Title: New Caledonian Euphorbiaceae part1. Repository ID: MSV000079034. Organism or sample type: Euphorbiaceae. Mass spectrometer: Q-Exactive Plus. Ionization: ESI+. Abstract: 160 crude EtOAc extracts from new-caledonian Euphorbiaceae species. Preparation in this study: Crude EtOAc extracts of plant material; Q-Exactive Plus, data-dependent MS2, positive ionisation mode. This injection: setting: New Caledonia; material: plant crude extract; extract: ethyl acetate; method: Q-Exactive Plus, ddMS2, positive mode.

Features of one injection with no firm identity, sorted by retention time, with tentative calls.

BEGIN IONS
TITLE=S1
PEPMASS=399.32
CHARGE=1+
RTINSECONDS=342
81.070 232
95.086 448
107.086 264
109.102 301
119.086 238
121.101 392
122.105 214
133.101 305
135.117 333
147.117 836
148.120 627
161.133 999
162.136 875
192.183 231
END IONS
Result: By mass alone: 161.133 C12H17+, 147.117 C11H15+, 119.086 C9H11+, 109.102 C8H13+, 107.086 C8H11+, 95.086 C7H11+, 81.070 C6H9+. Formula: undetermined. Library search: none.

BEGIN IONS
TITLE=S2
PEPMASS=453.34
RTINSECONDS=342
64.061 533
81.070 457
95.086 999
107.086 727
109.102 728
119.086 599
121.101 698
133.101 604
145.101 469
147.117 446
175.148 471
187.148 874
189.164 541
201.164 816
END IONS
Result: By mass alone: 147.117 C11H15+, 145.101 C11H13+, 119.086 C9H11+, 109.102 C8H13+, 107.086 C8H11+, 95.086 C7H11+, 81.070 C6H9+. Formula: undetermined. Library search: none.

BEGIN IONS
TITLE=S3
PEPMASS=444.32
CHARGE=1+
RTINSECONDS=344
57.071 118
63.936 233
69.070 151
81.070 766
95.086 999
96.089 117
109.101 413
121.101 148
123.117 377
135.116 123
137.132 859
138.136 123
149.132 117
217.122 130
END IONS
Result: By mass alone: 149.132 C11H17+, 137.132 C10H17+, 123.117 C9H15+, 109.101 C8H13+, 95.086 C7H11+, 81.070 C6H9+, 69.070 C5H9+, 57.071 C4H9+. Formula: undetermined. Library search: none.

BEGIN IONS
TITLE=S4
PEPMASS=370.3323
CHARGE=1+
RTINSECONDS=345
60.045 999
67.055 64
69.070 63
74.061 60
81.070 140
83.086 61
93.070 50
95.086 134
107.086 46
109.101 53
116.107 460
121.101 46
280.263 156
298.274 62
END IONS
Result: By mass alone: 116.107 C6H14NO+, 109.101 C8H13+, 95.086 C7H11+, 93.070 C7H9+, 83.086 C6H11+, 81.070 C6H9+, 74.061 C3H8NO+, 69.070 C5H9+, 67.055 C5H7+, 60.045 C2H6NO+. Formula: undetermined. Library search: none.

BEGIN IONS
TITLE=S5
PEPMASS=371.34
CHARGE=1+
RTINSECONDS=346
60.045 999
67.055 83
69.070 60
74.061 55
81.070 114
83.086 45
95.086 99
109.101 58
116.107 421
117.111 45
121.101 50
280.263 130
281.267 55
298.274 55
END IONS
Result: By mass alone: 116.107 C6H14NO+, 109.101 C8H13+, 95.086 C7H11+, 81.070 C6H9+, 74.061 C3H8NO+, 69.070 C5H9+, 67.055 C5H7+, 60.045 C2H6NO+. Formula: undetermined. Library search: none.

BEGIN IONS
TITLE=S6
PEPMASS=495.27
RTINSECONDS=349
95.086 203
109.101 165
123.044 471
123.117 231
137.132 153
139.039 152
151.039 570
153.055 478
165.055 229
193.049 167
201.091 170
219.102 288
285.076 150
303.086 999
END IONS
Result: By mass alone: 153.055 C8H9O3+, 139.039 C7H7O3+, 137.132 C10H17+, 123.117 C9H15+, 123.044 C7H7O2+, 109.101 C8H13+, 95.086 C7H11+. Formula: undetermined. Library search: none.

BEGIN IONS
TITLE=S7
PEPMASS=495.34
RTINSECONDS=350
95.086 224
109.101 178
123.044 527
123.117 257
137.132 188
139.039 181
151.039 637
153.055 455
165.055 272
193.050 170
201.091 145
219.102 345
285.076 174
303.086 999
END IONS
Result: By mass alone: 153.055 C8H9O3+, 139.039 C7H7O3+, 137.132 C10H17+, 123.117 C9H15+, 123.044 C7H7O2+, 109.101 C8H13+, 95.086 C7H11+. Formula: undetermined. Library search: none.

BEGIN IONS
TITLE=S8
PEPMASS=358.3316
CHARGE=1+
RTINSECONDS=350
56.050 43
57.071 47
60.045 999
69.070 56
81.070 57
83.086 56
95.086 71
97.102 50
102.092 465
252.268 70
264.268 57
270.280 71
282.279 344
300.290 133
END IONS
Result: By mass alone: 102.092 C5H12NO+, 97.102 C7H13+, 95.086 C7H11+, 83.086 C6H11+, 81.070 C6H9+, 69.070 C5H9+. Formula: undetermined. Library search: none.
